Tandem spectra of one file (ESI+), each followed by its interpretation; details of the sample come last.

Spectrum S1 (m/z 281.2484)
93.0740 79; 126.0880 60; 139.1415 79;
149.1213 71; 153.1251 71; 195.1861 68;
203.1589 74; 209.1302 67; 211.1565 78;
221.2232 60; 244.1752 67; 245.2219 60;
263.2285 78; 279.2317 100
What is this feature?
Tentative composition C18H33O2+. This scan alone may not settle the call. Much of the strong signal is not assigned to this ion. Retention 7.5 min.

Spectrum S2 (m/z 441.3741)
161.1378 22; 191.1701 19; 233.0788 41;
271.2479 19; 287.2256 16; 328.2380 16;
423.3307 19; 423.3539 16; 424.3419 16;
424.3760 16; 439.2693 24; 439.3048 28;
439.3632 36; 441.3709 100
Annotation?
Tentative composition C30H49O2+. This scan alone may not settle the call. Much of the strong signal is not assigned to this ion. Retention 7.5 min.

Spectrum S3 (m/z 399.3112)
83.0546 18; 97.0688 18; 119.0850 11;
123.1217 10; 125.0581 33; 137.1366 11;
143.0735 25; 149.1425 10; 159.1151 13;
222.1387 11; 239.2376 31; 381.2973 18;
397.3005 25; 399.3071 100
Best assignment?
Ion formula C23H43O5+; adduct and structure open. This scan alone may not settle the call. Retention 7.7 min.

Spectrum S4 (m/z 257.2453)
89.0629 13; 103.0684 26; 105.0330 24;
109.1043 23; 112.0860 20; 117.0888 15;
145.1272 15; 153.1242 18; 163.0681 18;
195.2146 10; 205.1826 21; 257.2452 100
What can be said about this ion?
Ion formula C16H33O2+; adduct and structure open. This scan alone may not settle the call. Retention 7.6 min.

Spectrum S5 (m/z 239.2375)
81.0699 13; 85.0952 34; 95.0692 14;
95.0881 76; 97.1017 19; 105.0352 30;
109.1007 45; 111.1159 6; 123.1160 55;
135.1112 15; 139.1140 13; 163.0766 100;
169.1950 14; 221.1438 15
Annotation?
Ion formula C16H31O+; adduct and structure open. This scan alone may not settle the call. Much of the strong signal is not assigned to this ion. Retention 7.6 min.

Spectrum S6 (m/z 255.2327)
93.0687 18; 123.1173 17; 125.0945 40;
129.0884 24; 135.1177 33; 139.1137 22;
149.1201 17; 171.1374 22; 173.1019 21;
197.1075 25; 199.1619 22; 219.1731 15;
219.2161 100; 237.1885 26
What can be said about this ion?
Tentative composition C16H31O2+. This scan alone may not settle the call. Much of the strong signal is not assigned to this ion. Retention 7.4 min.

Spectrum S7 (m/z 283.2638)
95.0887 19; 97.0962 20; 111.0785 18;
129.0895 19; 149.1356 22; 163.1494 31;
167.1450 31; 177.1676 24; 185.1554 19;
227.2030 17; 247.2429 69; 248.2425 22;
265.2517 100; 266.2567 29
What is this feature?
C18H35O2+; most likely C18H34O2 as [M+H]+. No structure assigned. Confidence 0.80. Retention 7.7 min.
Peaks: 129.0895 = C7H13O2+ | 167.1450 = C11H19O+ | 185.1554 = C11H21O2+ | 227.2030 = C14H27O2+ | 247.2429 = C18H31+ | 265.2517 = C18H33O+

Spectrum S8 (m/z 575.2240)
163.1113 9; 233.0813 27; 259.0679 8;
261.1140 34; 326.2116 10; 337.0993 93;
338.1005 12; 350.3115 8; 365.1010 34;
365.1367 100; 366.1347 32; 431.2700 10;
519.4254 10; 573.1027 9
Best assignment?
C31H36NaO9+; most likely C31H36O9 as [M+Na]+. No structure assigned. This scan alone may not settle the call. Confidence 0.72. Retention 7.8 min.
Peaks: 163.1113 = C11H15O+ | 233.0813 = C13H13O4+ | 261.1140 = C15H17O4+

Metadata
Source given for the study: environmental samples
MS platform: maXis
This injection: treatment: cadaver decomposition; setting: semi-arid steppe facility; material: soil swab near human cadaver; method: reverse phase C18, positive ESI, maXis II
Data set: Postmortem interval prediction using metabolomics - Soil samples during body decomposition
